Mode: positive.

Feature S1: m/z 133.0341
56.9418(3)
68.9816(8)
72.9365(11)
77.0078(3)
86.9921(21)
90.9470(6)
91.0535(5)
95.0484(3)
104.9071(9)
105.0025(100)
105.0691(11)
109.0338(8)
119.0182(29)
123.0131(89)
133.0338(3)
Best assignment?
Reads as magnesium adduct ion (MgC3H9O4+). Estimated probability 0.97. RT 611 s.

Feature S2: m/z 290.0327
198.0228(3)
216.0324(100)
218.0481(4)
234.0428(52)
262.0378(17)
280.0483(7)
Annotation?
Reads as calcium adduct ion (CaC12H12NO5+). Estimated probability 0.55. RT 616 s.

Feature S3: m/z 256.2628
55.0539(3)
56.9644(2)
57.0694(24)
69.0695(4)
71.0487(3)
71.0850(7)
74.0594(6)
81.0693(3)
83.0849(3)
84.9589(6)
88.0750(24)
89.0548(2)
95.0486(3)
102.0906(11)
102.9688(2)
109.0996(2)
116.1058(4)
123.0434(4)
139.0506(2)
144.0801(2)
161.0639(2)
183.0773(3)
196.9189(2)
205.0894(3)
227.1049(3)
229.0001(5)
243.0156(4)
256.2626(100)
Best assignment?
Likely Palmitamide, CCCCCCCCCCCCCCCC(N)=O or a close isomer (C16H33NO, [M+H]+). Estimated probability 0.75. RT 615 s.
Annotated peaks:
256.2626 precursor
116.1058 C6H14NO+ (C10H20 lost)
109.0996 C8H13+ (C8H21NO lost)
102.0906 C5H12NO+ (C11H22 lost)
88.0750 C4H10NO+ (C12H24 lost)
83.0849 C6H11+ (C10H23NO lost)
81.0693 C6H9+ (C10H25NO lost)
74.0594 C3H8NO+ (C13H26 lost)
71.0850 C5H11+ (C11H23NO lost)
71.0487 C4H7O+ (C12H27N lost)
69.0695 C5H9+ (C11H25NO lost)
57.0694 C4H9+ (C12H25NO lost)
55.0539 C4H7+
Candidates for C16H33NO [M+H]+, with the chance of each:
Palmitamide, CCCCCCCCCCCCCCCC(N)=O: 43%
not listed: 57%

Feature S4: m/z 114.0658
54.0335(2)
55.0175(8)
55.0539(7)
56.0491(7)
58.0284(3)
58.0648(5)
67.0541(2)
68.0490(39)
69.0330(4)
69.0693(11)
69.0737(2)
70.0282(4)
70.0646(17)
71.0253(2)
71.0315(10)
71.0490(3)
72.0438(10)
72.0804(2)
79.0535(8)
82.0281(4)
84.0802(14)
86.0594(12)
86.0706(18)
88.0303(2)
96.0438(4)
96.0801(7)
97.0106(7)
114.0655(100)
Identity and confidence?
C4H8N3O+; most likely C4H7N3O as [M+H]+. No structure assigned. RT 615 s.

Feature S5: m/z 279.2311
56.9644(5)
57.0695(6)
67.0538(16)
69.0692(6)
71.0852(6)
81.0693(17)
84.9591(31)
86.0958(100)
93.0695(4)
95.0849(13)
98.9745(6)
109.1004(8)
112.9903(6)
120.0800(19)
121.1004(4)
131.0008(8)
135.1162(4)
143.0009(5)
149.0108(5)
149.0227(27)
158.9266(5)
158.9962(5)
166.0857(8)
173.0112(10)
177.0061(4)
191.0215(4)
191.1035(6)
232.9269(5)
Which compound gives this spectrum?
Low-mass fragments fit 109.1004 C8H13+, 95.0849 C7H11+, 86.0958 C5H12N+, 81.0693 C6H9+, 71.0852 C5H11+, 69.0692 C5H9+, 67.0538 C5H7+, 57.0695 C4H9+. Possible markers: 86.0958 (leucine or isoleucine immonium). RT 611 s.

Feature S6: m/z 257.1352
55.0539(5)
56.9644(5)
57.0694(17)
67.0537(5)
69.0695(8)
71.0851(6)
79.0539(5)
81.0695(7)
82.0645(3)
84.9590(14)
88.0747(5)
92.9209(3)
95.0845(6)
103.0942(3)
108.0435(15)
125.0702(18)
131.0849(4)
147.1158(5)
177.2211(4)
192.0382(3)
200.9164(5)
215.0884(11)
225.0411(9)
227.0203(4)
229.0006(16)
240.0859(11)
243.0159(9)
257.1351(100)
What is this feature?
Losses from the precursor: C3H6 to 215.0884. Low-mass fragments fit 147.1158 C11H15+, 131.0849 C10H11+, 125.0702 C6H9N2O+, 108.0435 C6H6NO+, 95.0845 C7H11+, 88.0747 C4H10NO+, 82.0645 C5H8N+, 81.0695 C6H9+, 79.0539 C6H7+, 71.0851 C5H11+, 69.0695 C5H9+, 67.0537 C5H7+, 57.0694 C4H9+, 55.0539 C4H7+. RT 618 s.

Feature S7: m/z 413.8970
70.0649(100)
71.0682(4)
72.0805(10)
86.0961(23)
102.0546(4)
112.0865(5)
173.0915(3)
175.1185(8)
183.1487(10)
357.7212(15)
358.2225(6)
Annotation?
Low-mass fragments fit 86.0961 C5H12N+, 72.0805 C4H10N+, 70.0649 C4H8N+. Possible markers: 86.0961 (leucine or isoleucine immonium), 70.0649 (proline immonium). RT 619 s.

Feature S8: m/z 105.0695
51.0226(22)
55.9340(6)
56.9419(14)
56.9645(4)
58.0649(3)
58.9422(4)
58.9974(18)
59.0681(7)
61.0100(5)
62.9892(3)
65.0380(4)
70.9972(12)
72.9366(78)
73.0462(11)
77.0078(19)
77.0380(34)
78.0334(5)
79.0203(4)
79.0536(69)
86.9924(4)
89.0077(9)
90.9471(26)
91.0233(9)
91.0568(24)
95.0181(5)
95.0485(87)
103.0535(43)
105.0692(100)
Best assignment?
Best ion formula, uncertain: C8H9+. RT 614 s.

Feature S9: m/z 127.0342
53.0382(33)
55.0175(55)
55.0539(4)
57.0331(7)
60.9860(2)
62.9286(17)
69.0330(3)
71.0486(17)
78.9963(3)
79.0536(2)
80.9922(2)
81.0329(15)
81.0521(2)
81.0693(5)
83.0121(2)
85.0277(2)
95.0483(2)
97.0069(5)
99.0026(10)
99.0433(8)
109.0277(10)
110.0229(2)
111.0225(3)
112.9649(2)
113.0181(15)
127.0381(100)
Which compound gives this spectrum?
Losses from the precursor: C2H4 to 99.0026. Low-mass fragments fit 71.0486 C4H7O+, 57.0331 C3H5O+, 55.0539 C4H7+. RT 615 s.

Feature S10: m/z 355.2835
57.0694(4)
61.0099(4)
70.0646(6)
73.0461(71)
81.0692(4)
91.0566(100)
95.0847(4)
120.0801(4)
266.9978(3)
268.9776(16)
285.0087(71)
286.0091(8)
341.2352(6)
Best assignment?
Reads as siloxane background ion. Estimated probability 0.95. RT 611 s.

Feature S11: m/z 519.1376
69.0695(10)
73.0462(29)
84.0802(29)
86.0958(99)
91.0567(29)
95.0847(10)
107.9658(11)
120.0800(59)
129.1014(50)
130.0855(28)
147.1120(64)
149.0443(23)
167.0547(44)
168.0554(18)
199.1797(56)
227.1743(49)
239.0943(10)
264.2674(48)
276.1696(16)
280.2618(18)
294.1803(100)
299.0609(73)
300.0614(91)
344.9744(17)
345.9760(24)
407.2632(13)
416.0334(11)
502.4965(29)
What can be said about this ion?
Reads as siloxane background ion. A better scan would help confirm this. Estimated probability 0.93. RT 619 s.

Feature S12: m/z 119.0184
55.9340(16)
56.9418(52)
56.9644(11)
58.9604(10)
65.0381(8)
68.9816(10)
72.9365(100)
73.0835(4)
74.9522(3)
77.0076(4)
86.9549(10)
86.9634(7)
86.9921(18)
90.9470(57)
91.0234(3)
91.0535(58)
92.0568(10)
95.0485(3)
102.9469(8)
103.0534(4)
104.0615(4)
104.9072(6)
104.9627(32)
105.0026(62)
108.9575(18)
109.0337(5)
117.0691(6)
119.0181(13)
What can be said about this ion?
Reads as inorganic or metal-containing ion. Estimated probability 0.80. RT 618 s.

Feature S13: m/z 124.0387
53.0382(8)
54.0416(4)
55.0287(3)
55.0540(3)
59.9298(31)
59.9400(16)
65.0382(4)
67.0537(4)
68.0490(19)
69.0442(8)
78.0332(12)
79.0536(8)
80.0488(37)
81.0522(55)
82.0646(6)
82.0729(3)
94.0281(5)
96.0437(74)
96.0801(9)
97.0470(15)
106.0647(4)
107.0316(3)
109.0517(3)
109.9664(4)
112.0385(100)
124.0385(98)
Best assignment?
C6H6NO2+; most likely C6H5NO2 as [M+H]+. No structure assigned. Estimated probability 0.80. RT 619 s.
Annotated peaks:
124.0385 precursor
96.0437 C5H6NO+ (CO lost)
94.0281 C5H4NO+ (CH2O lost)
80.0488 C5H6N+ (CO2 lost)
78.0332 C5H4N+ (CH2O2 lost)
68.0490 C4H6N+ (C2O2 lost)
53.0382 C4H5+ (C2HNO2 lost)

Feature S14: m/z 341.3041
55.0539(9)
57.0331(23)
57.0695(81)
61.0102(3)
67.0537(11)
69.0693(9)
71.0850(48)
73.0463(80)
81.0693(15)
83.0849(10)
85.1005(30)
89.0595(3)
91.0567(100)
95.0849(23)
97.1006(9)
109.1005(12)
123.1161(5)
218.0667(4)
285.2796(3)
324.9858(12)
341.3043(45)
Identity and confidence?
Composition C21H41O3+; not identified further. Likely class: Glycerolipids. Estimated probability 1.00. RT 616 s.
Annotated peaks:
341.3043 precursor
123.1161 C9H15+
109.1005 C8H13+
97.1006 C7H13+
95.0849 C7H11+
85.1005 C6H13+
83.0849 C6H11+
81.0693 C6H9+
71.0850 C5H11+
69.0693 C5H9+
67.0537 C5H7+
57.0695 C4H9+
57.0331 C3H5O+
55.0539 C4H7+

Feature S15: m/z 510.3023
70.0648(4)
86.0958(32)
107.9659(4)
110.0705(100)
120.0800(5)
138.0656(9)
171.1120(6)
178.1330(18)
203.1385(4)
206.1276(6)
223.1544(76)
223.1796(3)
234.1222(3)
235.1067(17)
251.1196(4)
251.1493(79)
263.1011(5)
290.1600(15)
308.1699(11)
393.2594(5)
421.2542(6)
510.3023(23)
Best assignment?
[M+H]+ of C23H39N7O6; a weak lead is CC(C)CC(NC(=O)CNC(=O)C(CC(C)C)NC(=O)C(N)Cc1cnc[nH]1)C(=O)NC(C)C(=O)O or something close to it. Estimated probability 0.52. RT 614 s.
Annotated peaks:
510.3023 precursor
308.1699 C14H22N5O3+
290.1600 C14H20N5O2+
263.1011 C13H15N2O4+
251.1493 C12H19N4O2+
235.1067 C12H15N2O3+
223.1544 C11H19N4O+
206.1276 C11H16N3O+
178.1330 C10H16N3+
171.1120 C8H15N2O2+
138.0656 C6H8N3O+
120.0800 C8H10N+
110.0705 C5H8N3+
86.0958 C5H12N+
70.0648 C4H8N+
Candidates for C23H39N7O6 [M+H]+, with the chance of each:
CC(C)CC(NC(=O)CNC(=O)C(CC(C)C)NC(=O)C(N)Cc1cnc[nH]1)C(=O)NC(C)C(=O)O: 32%
CCC(C)C(NC(=O)C(N)Cc1cnc[nH]1)C(=O)NCC(=O)NC(CC(C)C)C(=O)NC(C)C(=O)O (in silico): 3%
not listed: 65%

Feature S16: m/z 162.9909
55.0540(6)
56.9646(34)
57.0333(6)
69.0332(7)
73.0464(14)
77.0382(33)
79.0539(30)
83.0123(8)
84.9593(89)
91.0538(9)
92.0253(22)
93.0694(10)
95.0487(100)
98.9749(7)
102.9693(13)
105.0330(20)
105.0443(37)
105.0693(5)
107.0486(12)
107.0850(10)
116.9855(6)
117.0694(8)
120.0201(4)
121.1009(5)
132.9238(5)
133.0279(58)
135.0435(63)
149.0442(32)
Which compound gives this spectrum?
Reads as calcium adduct ion (CaC3H7O5+). Estimated probability 0.51. RT 611 s.

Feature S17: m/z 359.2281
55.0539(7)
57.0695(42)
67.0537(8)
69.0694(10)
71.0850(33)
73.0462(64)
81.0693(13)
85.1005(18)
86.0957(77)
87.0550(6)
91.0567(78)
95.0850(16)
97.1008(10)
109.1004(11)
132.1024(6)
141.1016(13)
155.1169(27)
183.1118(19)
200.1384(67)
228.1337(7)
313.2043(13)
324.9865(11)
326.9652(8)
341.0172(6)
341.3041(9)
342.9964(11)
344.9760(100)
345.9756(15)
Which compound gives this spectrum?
Low-mass fragments fit 155.1169 C8H15N2O+, 141.1016 C7H13N2O+, 109.1004 C8H13+, 97.1008 C7H13+, 95.0850 C7H11+, 87.0550 C3H7N2O+, 86.0957 C5H12N+, 85.1005 C6H13+, 81.0693 C6H9+, 71.0850 C5H11+, 69.0694 C5H9+, 67.0537 C5H7+, 57.0695 C4H9+, 55.0539 C4H7+. Possible markers: 86.0957 (leucine or isoleucine immonium). RT 611 s.

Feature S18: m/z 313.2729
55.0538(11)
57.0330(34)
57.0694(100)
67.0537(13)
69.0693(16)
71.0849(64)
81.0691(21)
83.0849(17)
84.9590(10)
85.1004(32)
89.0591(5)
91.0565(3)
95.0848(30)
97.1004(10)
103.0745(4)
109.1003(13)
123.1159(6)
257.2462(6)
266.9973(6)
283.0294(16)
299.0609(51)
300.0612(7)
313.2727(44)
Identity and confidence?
A weak lead: MG 16:0, C19H38O4, [M+H-H2O]+. Estimated probability 0.63. RT 615 s.
Annotated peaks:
313.2727 precursor
257.2462 C16H33O2+ (C3H4O lost)
123.1159 C9H15+ (C10H22O3 lost)
109.1003 C8H13+
103.0745 C5H11O2+
97.1004 C7H13+
95.0848 C7H11+
85.1004 C6H13+
83.0849 C6H11+
81.0691 C6H9+
71.0849 C5H11+
69.0693 C5H9+
67.0537 C5H7+
57.0694 C4H9+
57.0330 C3H5O+
55.0538 C4H7+

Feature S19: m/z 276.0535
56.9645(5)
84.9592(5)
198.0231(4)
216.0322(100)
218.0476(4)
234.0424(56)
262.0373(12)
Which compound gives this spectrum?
Reads as metal adduct ion. Estimated probability 0.70. RT 618 s.

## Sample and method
Organism: Homo sapiens
Instrument: Orbitrap Fusion Lumos
Group: suite 3 material C
Method: C18 HSS T3, positive mode
Extract: cold ethanol protein precipitation
Material: plasma (NIST RM 8231 suite)
Title: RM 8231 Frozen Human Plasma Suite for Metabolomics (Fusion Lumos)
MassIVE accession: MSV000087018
